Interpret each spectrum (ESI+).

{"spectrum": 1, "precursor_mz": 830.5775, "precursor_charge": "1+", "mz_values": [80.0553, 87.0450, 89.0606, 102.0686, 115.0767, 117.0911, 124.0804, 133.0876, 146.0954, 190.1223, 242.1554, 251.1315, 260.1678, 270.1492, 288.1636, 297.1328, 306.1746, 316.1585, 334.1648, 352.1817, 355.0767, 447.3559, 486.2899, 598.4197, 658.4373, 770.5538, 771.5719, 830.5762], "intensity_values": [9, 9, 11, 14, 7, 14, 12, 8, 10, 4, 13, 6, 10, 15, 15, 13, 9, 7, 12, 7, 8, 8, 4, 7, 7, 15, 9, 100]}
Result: Neutral losses: C2H4O2 to 770.5538. By mass alone: 117.0911 C6H13O2+. Formula: undetermined. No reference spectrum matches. Elutes at 394 s.

{"spectrum": 2, "precursor_mz": 711.4920, "precursor_charge": "1+", "mz_values": [81.0701, 83.0857, 89.0598, 95.0856, 97.1012, 102.0677, 109.1013, 117.0911, 121.1012, 124.0808, 133.0861, 134.9818, 146.0957, 168.1071, 177.1129, 190.1202, 424.2691, 447.3480, 576.5060, 577.5196, 578.5221, 598.4896, 599.5004, 600.5048, 601.5114, 647.4236, 648.4274, 711.4909], "intensity_values": [18, 9, 10, 19, 7, 12, 9, 11, 7, 9, 8, 100, 7, 6, 6, 7, 7, 7, 6, 17, 8, 22, 73, 36, 8, 7, 8, 22], "label": ["C6H9+", "C6H11+", "", "C7H11+", "C7H13+", "", "C8H13+", "C6H13O2+", "C9H13+", "", "", "CH5NaO4P+", "", "", "", "", "", "C28H47O4+", "", "", "", "", "C37H68NaO4+", "", "", "", "", "C38H73NaO8P+ precursor"]}
Result: Tentatively CCCCCCCCCC=CCCCCCCCCCC(=O)OC(COC(=O)CCCCCCCCCCCC)COP(=O)(O)OC or a related isomer (C38H73O8P, [M+Na]+). Likely class: Glycerophospholipids. Elutes at 393 s.

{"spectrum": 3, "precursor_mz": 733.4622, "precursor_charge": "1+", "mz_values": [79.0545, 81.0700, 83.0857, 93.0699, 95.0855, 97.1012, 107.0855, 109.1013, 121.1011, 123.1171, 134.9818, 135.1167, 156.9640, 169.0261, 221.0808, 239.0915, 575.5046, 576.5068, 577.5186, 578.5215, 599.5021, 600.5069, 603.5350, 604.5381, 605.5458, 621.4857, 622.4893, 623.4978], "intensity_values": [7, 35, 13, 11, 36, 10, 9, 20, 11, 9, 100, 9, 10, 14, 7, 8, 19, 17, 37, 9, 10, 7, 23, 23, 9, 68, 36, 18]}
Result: By mass alone: 135.1167 C10H15+, 123.1171 C9H15+, 121.1011 C9H13+, 109.1013 C8H13+, 107.0855 C8H11+, 97.1012 C7H13+, 95.0855 C7H11+, 93.0699 C7H9+, 83.0857 C6H11+, 81.0700 C6H9+, 79.0545 C6H7+. Formula: undetermined. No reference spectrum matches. Elutes at 391 s.

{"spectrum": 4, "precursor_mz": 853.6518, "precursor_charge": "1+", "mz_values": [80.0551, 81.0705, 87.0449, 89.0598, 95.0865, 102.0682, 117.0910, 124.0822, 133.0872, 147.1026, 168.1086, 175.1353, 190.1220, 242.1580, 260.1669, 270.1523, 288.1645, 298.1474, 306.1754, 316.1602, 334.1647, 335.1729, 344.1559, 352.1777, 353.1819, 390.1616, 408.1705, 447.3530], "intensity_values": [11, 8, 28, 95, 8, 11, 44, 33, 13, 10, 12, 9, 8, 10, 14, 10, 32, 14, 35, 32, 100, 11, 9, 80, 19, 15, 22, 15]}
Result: By mass alone: 117.0910 C6H13O2+, 89.0598 C4H9O2+, 81.0705 C6H9+. Often a marker: 89.0598 (polyethylene glycol unit); isomers are possible. Formula: undetermined. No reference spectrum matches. Elutes at 392 s.

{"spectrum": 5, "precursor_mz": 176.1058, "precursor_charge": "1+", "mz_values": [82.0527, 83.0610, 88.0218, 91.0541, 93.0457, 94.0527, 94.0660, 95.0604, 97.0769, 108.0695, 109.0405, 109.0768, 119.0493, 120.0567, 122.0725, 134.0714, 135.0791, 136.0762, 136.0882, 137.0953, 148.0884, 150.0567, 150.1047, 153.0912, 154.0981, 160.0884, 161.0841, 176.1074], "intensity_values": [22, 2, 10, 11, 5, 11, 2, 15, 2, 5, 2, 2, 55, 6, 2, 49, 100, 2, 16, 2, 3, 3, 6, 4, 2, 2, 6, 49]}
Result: By mass alone: 134.0714 C7H8N3+, 91.0541 C7H7+. Formula: undetermined. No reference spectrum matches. Elutes at 395 s.

{"spectrum": 6, "precursor_mz": 653.4726, "precursor_charge": "1+", "mz_values": [80.0555, 81.0708, 87.0449, 89.0606, 95.0866, 97.1014, 102.0687, 115.0766, 117.0920, 119.0864, 124.0818, 133.0875, 146.0957, 149.0615, 168.1080, 193.1163, 233.1779, 239.0545, 281.2959, 282.2836, 306.2821, 317.2086, 318.2170, 373.2373, 374.2397, 447.3538, 541.3922, 653.4754], "intensity_values": [10, 14, 12, 12, 10, 3, 15, 3, 12, 4, 11, 12, 10, 14, 8, 3, 3, 22, 3, 11, 10, 61, 15, 25, 4, 5, 3, 100], "label": ["", "C6H9+", "C4H7O2+", "", "", "C7H13+", "", "", "C6H13O2+", "C9H11+", "", "", "", "", "", "", "", "C11H11O6+", "", "", "", "C18H30NaO3+", "", "C23H33O4+", "", "", "", "C39H66NaO6+ precursor"]}
Result: Ion formula probably C39H66NaO6+. Elutes at 385 s.

{"spectrum": 7, "precursor_mz": 680.5062, "precursor_charge": "1+", "mz_values": [80.0547, 87.0443, 89.0598, 95.0865, 102.0675, 115.0768, 117.0347, 117.0911, 124.0806, 133.0859, 145.0285, 146.0938, 168.1093, 177.0547, 177.1116, 178.0582, 190.1203, 335.1967, 336.2054, 383.1482, 439.2032, 447.3472, 495.2663, 496.2708, 551.3279, 551.5033, 607.3870, 645.4740], "intensity_values": [7, 7, 10, 3, 13, 4, 3, 9, 10, 10, 26, 8, 5, 100, 4, 12, 5, 9, 4, 4, 7, 5, 14, 5, 7, 8, 4, 5], "label": ["", "C4H7O2+", "", "", "", "", "", "C6H13O2+", "", "", "C9H5O2+", "", "", "C10H9O3+", "", "", "", "", "", "", "", "C28H47O4+", "", "", "", "C35H67O4+", "", "C39H65O7+ loss of H2O + NH3"]}
Result: Ion formula probably C39H70NO8+. Elutes at 383 s.
Ranked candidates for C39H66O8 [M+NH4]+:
COc1cc(C=CC(=O)OCCCCCCCCCCCCCCCCCCCCCCCCCC(=O)OCC(O)CO)ccc1O (38%)
COc1cc(C=CC(=O)OCC(O)COC(=O)CCCCCCCCCCCCCCCCCCCCCCCCCO)ccc1O (in silico) (4%)
something else (58%)

{"spectrum": 8, "precursor_mz": 820.6228, "precursor_charge": "1+", "mz_values": [80.0554, 81.0705, 87.0449, 89.0598, 95.0862, 101.0720, 102.0685, 115.0768, 117.0910, 124.0809, 133.0874, 146.0940, 168.1093, 175.1354, 177.1141, 190.1221, 265.1096, 315.2112, 317.2276, 343.2086, 345.2212, 389.2061, 390.2138, 407.2221, 427.7700, 447.3540, 540.4832, 820.6190], "intensity_values": [9, 3, 8, 13, 3, 11, 12, 2, 14, 12, 12, 14, 3, 3, 7, 7, 2, 8, 2, 4, 3, 21, 7, 3, 2, 7, 2, 100], "label": ["", "C6H9+", "C4H7O2+", "", "C7H11+", "", "", "", "C6H13O2+", "", "", "", "", "C12H17N+•", "", "C12H16NO+", "", "C24H27+", "C24H29+", "", "C25H29O+", "", "", "C26H31O4+", "", "", "", "C48H87NO7P+ precursor"]}
Result: Ion formula probably C48H87NO7P+. This scan alone may not settle the call. Elutes at 395 s.

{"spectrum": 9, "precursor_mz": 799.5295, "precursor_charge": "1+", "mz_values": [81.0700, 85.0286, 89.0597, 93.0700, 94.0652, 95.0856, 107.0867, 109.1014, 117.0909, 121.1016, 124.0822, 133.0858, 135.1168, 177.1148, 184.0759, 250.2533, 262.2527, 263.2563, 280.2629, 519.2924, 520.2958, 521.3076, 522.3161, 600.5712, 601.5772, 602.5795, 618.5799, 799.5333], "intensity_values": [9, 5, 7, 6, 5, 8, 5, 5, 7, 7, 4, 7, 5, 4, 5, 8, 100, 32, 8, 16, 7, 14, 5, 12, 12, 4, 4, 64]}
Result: By mass alone: 133.0858 C6H13O3+, 121.1016 C9H13+, 117.0909 C6H13O2+, 95.0856 C7H11+, 94.0652 C6H8N+, 93.0700 C7H9+, 89.0597 C4H9O2+, 81.0700 C6H9+. Formula: undetermined. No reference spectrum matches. Elutes at 387 s.

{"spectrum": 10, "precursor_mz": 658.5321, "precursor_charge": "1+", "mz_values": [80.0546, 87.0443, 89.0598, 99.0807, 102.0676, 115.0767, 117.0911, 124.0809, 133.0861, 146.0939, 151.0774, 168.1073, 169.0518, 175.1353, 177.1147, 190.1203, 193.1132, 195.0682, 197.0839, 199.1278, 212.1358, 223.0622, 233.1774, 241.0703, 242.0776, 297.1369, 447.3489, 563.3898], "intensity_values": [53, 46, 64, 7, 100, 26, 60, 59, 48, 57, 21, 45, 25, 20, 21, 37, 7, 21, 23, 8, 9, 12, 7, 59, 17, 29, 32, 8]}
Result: By mass alone: 133.0861 C6H13O3+, 117.0911 C6H13O2+, 99.0807 C6H11O+, 89.0598 C4H9O2+, 87.0443 C4H7O2+. Often a marker: 133.0861 (polyethylene glycol unit), 89.0598 (polyethylene glycol unit); isomers are possible. Formula: undetermined. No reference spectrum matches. Elutes at 389 s.

{"spectrum": 11, "precursor_mz": 798.6496, "precursor_charge": "1+", "mz_values": [79.0545, 81.0700, 93.0699, 94.0652, 95.0855, 105.0701, 107.0854, 109.1011, 119.0856, 121.1011, 133.1011, 135.1185, 184.0737, 233.2262, 245.2263, 250.2531, 262.2527, 263.2563, 280.2631, 356.3521, 588.5724, 600.5720, 601.5758, 602.5835, 618.5832, 619.5873, 731.4601, 780.6428], "intensity_values": [2, 5, 4, 5, 4, 2, 3, 2, 3, 4, 3, 2, 3, 3, 4, 6, 100, 21, 8, 4, 3, 17, 10, 5, 9, 5, 3, 2], "label": ["", "C6H9+", "", "C6H8N+", "", "", "", "", "", "", "", "", "", "", "C18H29+", "C17H32N+", "C18H32N+", "", "C18H34NO+", "", "", "C40H74NO2+", "C37H77O5+", "", "C40H76NO3+", "", "", ""]}
Result: Tentatively the lipid HexCer 40:2;O3 (C46H87NO9, [M+H]+). Elutes at 389 s.

{"spectrum": 12, "precursor_mz": 937.5757, "precursor_charge": "1+", "mz_values": [81.0704, 85.0293, 91.0399, 95.0864, 97.0293, 109.1021, 296.1673, 314.1796, 332.1889, 342.1726, 347.0994, 360.1871, 378.1915, 388.1823, 405.1433, 416.1791, 434.1810, 447.3524, 497.3156, 519.3013, 520.3063, 613.4917, 659.3641, 660.3746, 681.3474, 682.3599, 775.5458, 937.5859], "intensity_values": [15, 3, 4, 9, 4, 3, 3, 10, 5, 5, 5, 9, 40, 5, 8, 3, 15, 3, 5, 4, 3, 3, 17, 3, 22, 9, 4, 100], "label": ["C6H9+", "C4H5O2+", "C3H7O3+", "C7H11+", "C5H5O2+", "C8H13+", "", "", "", "", "", "C28H24+•", "", "C29H24O+•", "C19H27NaO6P+", "", "", "", "C29H47NaO3P+", "", "", "C34H71NaO5P+", "", "", "", "", "", "C49H87NaO13P+ precursor"]}
Result: Ion formula probably C49H87NaO13P+. This scan alone may not settle the call. Elutes at 389 s.

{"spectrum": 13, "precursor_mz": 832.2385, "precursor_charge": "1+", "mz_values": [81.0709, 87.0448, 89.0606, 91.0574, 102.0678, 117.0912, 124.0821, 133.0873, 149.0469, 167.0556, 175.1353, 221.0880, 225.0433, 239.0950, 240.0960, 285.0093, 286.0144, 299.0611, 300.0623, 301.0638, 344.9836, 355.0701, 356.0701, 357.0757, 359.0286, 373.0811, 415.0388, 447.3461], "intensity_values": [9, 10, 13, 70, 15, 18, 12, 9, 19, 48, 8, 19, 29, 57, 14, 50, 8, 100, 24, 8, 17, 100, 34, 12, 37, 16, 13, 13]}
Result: Reads as siloxane background ion. Elutes at 385 s.

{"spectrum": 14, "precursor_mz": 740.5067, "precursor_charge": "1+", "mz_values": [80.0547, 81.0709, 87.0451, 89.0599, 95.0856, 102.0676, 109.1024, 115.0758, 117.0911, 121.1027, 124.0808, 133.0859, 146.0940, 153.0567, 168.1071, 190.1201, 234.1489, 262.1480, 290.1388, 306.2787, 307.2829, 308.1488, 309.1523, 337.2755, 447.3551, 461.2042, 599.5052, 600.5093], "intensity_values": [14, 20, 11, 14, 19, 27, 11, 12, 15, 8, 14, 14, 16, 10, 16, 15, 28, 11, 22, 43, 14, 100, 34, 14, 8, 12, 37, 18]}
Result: By mass alone: 133.0859 C6H13O3+, 117.0911 C6H13O2+, 115.0758 C6H11O2+, 95.0856 C7H11+, 89.0599 C4H9O2+. Formula: undetermined. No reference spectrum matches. Elutes at 396 s.

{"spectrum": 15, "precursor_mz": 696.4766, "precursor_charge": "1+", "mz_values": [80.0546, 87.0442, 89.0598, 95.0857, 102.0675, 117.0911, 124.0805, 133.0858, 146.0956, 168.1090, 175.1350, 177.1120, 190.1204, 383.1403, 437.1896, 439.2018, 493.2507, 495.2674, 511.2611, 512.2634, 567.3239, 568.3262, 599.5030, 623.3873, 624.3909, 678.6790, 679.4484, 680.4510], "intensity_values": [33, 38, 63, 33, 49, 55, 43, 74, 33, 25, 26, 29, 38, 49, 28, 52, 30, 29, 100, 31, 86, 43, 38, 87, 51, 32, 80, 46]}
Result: Neutral losses: NH3 to 679.4484. By mass alone: 133.0858 C6H13O3+, 117.0911 C6H13O2+, 95.0857 C7H11+, 89.0598 C4H9O2+, 87.0442 C4H7O2+. Often a marker: 133.0858 (polyethylene glycol unit), 89.0598 (polyethylene glycol unit); isomers are possible. Formula: undetermined. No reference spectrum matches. Elutes at 393 s.

{"spectrum": 16, "precursor_mz": 737.5132, "precursor_charge": "1+", "mz_values": [80.0548, 81.0701, 83.0864, 87.0441, 89.0597, 95.0857, 97.1021, 102.0676, 109.1025, 117.0910, 124.0808, 133.0862, 134.9818, 135.1180, 146.0938, 168.1069, 175.1353, 177.1149, 190.1203, 212.1358, 236.1532, 279.1383, 391.2596, 447.3476, 603.5339, 625.5163, 626.5220, 737.5091], "intensity_values": [18, 17, 9, 23, 22, 14, 8, 38, 8, 28, 35, 15, 100, 8, 28, 21, 14, 11, 14, 8, 9, 8, 19, 13, 13, 57, 27, 34], "label": ["", "C6H9+", "C6H11+", "C4H7O2+", "", "C7H11+", "C7H13+", "", "", "C6H13O2+", "", "", "CH5NaO4P+", "", "", "", "", "", "", "", "", "C19H19O2+", "", "C28H47O4+", "", "", "", "C40H75NaO8P+ precursor"]}
Result: Ion formula probably C40H75NaO8P+. This ion alone may not settle the call. Elutes at 391 s.

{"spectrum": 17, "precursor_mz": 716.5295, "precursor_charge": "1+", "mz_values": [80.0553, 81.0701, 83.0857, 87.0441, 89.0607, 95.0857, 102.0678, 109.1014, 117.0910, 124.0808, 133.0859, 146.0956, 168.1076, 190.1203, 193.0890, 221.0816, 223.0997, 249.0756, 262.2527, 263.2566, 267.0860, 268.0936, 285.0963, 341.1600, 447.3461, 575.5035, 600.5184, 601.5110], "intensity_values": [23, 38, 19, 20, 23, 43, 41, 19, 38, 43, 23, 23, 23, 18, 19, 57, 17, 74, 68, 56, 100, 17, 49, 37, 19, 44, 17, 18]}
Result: By mass alone: 133.0859 C6H13O3+, 117.0910 C6H13O2+, 109.1014 C8H13+, 95.0857 C7H11+, 87.0441 C4H7O2+, 83.0857 C6H11+, 81.0701 C6H9+. Often a marker: 133.0859 (polyethylene glycol unit); isomers are possible. Formula: undetermined. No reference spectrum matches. Elutes at 384 s.

{"spectrum": 18, "precursor_mz": 630.4957, "precursor_charge": "1+", "mz_values": [89.0599, 102.0677, 123.0805, 141.0546, 149.0597, 151.0754, 155.0712, 167.0703, 169.0496, 169.0862, 170.0526, 179.0703, 195.0652, 196.0686, 197.0809, 198.0845, 213.0767, 221.0450, 222.0515, 223.0604, 224.0634, 241.0708, 242.0740, 259.0823, 297.1328, 298.1357, 315.1443, 447.3477], "intensity_values": [5, 7, 9, 11, 6, 38, 6, 10, 55, 16, 5, 10, 43, 5, 39, 4, 6, 5, 4, 32, 5, 100, 14, 6, 29, 5, 5, 7], "label": ["", "", "C8H11O+", "C7H9O3+", "C9H9O2+", "C9H11O2+", "C8H11O3+", "C9H11O3+", "C8H9O4+", "C9H13O3+", "", "C10H11O3+", "C10H11O4+", "", "C10H13O4+", "", "C10H13O5+", "C11H9O5+", "", "C11H11O5+", "", "C11H13O6+", "", "C11H15O7+", "C15H21O6+", "", "C15H23O7+", ""]}
Result: Ion C35H68NO8+, likely [M+NH4]+ of C35H64O8; structure open. Elutes at 389 s.

{"spectrum": 19, "precursor_mz": 635.4516, "precursor_charge": "1+", "mz_values": [79.0555, 80.0550, 81.0708, 85.1020, 87.0450, 89.0599, 102.0679, 115.0764, 117.0923, 119.0864, 124.0821, 133.0861, 146.0949, 168.1087, 173.0994, 175.1347, 177.1145, 233.1778, 257.7565, 262.2521, 380.2758, 427.4773, 459.9701, 523.3240, 524.3335, 525.3627, 579.3945, 635.4493], "intensity_values": [1, 2, 2, 2, 6, 14, 8, 2, 7, 1, 5, 12, 2, 1, 4, 2, 2, 2, 1, 11, 1, 1, 1, 17, 4, 1, 1, 100], "label": ["", "", "C6H9+", "C6H13+", "C4H7O2+", "", "", "C6H11O2+", "", "C9H11+", "", "", "", "", "", "", "", "", "", "", "", "", "", "C27H48NaO8+", "", "", "", "C35H64NaO8+ precursor"]}
Result: Ion C35H64NaO8+, likely [M+Na]+ of C35H64O8; structure open. This scan alone may not settle the call. Elutes at 389 s.

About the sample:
Species: Zea mays
Instrument: Q-Exactive
Preparation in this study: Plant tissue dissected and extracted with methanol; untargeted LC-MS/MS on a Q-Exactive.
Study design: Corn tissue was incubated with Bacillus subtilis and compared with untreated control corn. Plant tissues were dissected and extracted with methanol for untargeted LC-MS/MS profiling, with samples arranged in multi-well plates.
Extract: methanol
Material: corn plant tissue
Treatment: untreated control
Title: Corn-Bacillus Interaction V
MassIVE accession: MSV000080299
